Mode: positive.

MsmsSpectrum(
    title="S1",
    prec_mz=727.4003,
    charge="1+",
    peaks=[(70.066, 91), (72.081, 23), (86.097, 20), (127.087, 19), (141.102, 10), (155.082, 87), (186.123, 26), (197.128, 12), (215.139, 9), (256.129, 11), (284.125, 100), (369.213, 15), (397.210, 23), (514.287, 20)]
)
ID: Tentative composition C32H55N8O11+. (p = 0.64). Eluted at 4.3 min.
Assigned peaks: 514.287 C23H40N5O8+ | 256.129 C11H18N3O4+ | 215.139 C10H19N2O3+ | 197.128 C10H17N2O2+ | 186.123 C8H16N3O2+ | 155.082 C7H11N2O2+ | 141.102 C7H13N2O+ | 127.087 C6H11N2O+ | 86.097 C5H12N+ | 72.081 C4H10N+ | 70.066 C4H8N+

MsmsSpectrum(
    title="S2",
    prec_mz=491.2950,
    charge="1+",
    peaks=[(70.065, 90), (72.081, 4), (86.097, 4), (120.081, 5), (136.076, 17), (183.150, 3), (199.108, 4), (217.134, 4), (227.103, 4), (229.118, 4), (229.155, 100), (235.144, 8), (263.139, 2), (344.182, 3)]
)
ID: Low-mass fragments fit 136.076 C8H10NO+, 70.065 C4H8N+. Formula candidates: C27H43N2O4S+ 0.43. Eluted at 4.3 min.

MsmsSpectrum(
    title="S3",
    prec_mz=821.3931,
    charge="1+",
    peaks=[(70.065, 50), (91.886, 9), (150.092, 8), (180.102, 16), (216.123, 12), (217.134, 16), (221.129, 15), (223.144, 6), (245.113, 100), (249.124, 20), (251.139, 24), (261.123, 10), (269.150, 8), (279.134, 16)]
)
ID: Tentative composition C38H57N6O14+. (p = 0.72). Eluted at 4.4 min.
Assigned peaks: 279.134 C14H19N2O4+ | 261.123 C14H17N2O3+ | 251.139 C13H19N2O3+ | 249.124 C13H17N2O3+ | 245.113 C10H17N2O5+ | 223.144 C12H19N2O2+ | 221.129 C12H17N2O2+ | 217.134 C13H17N2O+ | 216.123 C10H18NO4+ | 180.102 C10H14NO2+ | 150.092 C9H12NO+ | 70.065 C4H8N+

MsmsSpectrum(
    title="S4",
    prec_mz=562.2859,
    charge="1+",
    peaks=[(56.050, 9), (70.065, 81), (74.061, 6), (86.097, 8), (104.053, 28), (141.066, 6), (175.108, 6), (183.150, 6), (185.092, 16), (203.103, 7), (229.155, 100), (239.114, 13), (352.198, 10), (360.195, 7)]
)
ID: Tentative composition C27H40N5O8+. This ion alone may not settle the call. (p = 0.53). Eluted at 4.3 min.
Assigned peaks: 239.114 C10H15N4O3+ | 229.155 C11H21N2O3+ | 203.103 C8H15N2O4+ | 185.092 C8H13N2O3+ | 183.150 C10H19N2O+ | 175.108 C7H15N2O3+ | 141.066 C6H9N2O2+ | 86.097 C5H12N+ | 74.061 C3H8NO+ | 70.065 C4H8N+ | 56.050 C3H6N+

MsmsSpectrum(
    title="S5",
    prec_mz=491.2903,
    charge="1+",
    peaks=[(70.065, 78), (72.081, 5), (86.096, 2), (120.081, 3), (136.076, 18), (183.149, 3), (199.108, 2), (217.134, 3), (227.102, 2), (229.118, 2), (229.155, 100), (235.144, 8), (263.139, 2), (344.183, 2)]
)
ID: Low-mass fragments fit 136.076 C8H10NO+, 70.065 C4H8N+. Formula candidates: C22H43N4O6S+ 0.39; C30H39N2O4+ 0.24. Eluted at 4.3 min.

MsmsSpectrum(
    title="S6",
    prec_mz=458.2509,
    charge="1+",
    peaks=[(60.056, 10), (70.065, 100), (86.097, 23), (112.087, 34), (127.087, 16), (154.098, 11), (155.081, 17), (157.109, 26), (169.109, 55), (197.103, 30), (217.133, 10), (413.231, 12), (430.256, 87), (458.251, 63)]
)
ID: Tentative composition C22H32N7O4+. Class: Carboxylic acids and derivatives. (p = 0.80). Eluted at 4.4 min.
Possible structures for C22H31N7O4 [M+H]+ (probability): N=C(N)NCCCC1NC(=O)CNC(=O)C2CCCN2C(=O)C(Cc2ccccc2)NC1=O (in silico) 8% | N=C(N)NCCCC1NC(=O)C(Cc2ccccc2)NC(=O)C2CCCN2C(=O)CNC1=O (in silico) 4% | none of these 88%
Assigned peaks: 458.251 C22H32N7O4+ (precursor) | 430.256 C21H32N7O3+ (CO lost) | 413.231 C21H29N6O3+ (CH3NO lost) | 217.133 C13H17N2O+ | 197.103 C8H13N4O2+ | 169.109 C7H13N4O+ | 157.109 C6H13N4O+ | 155.081 C7H11N2O2+ | 154.098 C7H12N3O+ | 127.087 C6H11N2O+ | 112.087 C5H10N3+ | 86.097 C5H12N+ | 70.065 C4H8N+

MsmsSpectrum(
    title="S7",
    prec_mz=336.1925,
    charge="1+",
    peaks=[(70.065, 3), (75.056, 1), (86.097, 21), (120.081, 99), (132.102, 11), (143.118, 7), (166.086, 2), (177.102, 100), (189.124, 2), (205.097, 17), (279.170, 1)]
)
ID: [M+H]+ of C17H25N3O4; a weak lead is Gly-Leu-Phe, CC(C)CC(NC(=O)CN)C(=O)NC(Cc1ccccc1)C(=O)O or something close to it. (p = 0.51). Eluted at 4.4 min.
Possible structures for C17H25N3O4 [M+H]+ (probability): Gly-Leu-Phe, CC(C)CC(NC(=O)CN)C(=O)NC(Cc1ccccc1)C(=O)O 29% | Gly-Phe-Leu, CC(C)CC(NC(=O)C(Cc1ccccc1)NC(=O)CN)C(=O)O 5% | Gly-Phe-Ile, CCC(C)C(NC(=O)C(Cc1ccccc1)NC(=O)CN)C(=O)O 5% | Gly-Ile-Phe, CCC(C)C(NC(=O)CN)C(=O)NC(Cc1ccccc1)C(=O)O 5% | none of these 56%
Assigned peaks: 205.097 C11H13N2O2+ | 177.102 C10H13N2O+ | 143.118 C7H15N2O+ | 132.102 C6H14NO2+ | 120.081 C8H10N+ | 86.097 C5H12N+

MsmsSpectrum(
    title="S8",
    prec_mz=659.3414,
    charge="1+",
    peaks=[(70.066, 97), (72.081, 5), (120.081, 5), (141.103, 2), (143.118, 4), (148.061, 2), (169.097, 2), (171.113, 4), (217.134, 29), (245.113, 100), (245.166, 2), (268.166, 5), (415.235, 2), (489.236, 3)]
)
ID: Likely CC(NC(=O)C(N)C(C)C)C(=O)N1CCCC1C(=O)NC(Cc1ccccc1)C(=O)N1CCCC1C(=O)NC(CCC(=O)O)C(=O)O or a close isomer (C32H46N6O9, [M+H]+). Class: Carboxylic acids and derivatives. (p = 0.74). Eluted at 4.3 min.
Possible structures for C32H46N6O9 [M+H]+ (probability): CC(NC(=O)C(N)C(C)C)C(=O)N1CCCC1C(=O)NC(Cc1ccccc1)C(=O)N1CCCC1C(=O)NC(CCC(=O)O)C(=O)O 74% | none of these 26%
Assigned peaks: 268.166 C13H22N3O3+ | 245.113 C10H17N2O5+ | 217.134 C13H17N2O+ | 120.081 C8H10N+ | 72.081 C4H10N+ | 70.066 C4H8N+

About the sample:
Instrument: Q Exactive
Preparation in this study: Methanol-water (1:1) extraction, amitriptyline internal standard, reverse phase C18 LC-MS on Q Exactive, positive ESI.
Sample: treatment: IQ; medium: diluted BHI; method: C18 reverse phase, positive ESI, Q Exactive; setting: anaerobic; run type: medium control; time: 12 h; extract: methanol-water (1:1)
Dataset: Bacteroides thetaiotaomicron
Accession: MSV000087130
